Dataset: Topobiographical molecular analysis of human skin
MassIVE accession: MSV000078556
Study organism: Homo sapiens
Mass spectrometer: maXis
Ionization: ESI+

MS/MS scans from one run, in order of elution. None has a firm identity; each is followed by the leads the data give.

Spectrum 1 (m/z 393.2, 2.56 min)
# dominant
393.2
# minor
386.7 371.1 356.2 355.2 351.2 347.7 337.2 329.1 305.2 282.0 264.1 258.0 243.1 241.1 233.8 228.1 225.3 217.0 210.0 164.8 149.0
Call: Tentative composition C16H34NaO9+. This ion alone may not settle the call.

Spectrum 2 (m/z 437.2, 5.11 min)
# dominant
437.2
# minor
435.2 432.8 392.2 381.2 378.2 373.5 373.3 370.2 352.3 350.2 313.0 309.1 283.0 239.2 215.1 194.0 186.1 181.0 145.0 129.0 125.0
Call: Tentative composition C22H27FN4NaO3+. This ion alone may not settle the call.

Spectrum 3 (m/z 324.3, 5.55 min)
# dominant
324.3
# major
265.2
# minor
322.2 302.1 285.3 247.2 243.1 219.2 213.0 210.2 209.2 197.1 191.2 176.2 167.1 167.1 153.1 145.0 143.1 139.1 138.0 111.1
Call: Tentative composition C19H34NO3+. This ion alone may not settle the call.

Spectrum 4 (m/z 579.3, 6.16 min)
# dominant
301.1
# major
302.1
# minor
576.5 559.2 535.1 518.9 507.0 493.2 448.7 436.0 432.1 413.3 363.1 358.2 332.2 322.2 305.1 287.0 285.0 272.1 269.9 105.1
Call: Tentative composition C32H44NaO8+. A better scan would help confirm this.

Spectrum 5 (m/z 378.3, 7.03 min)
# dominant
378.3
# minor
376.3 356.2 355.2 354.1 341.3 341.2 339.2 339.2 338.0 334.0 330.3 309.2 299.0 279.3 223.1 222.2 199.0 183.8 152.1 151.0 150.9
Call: Tentative composition C22H45NNaO2+. This ion alone may not settle the call.

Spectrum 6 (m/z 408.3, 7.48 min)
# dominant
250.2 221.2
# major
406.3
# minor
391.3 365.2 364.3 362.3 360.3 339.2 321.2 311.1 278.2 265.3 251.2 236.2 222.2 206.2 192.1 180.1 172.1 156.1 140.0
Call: Tentative composition C24H42NO4+.

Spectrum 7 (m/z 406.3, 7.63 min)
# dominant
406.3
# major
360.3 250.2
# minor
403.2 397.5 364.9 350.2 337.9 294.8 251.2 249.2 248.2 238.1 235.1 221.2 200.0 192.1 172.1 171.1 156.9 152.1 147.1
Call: Tentative composition C25H44NO3+.

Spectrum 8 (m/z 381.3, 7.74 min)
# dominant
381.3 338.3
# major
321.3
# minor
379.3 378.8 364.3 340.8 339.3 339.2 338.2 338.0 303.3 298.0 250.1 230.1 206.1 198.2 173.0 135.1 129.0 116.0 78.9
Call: Tentative composition C23H41O4+. This ion alone may not settle the call.
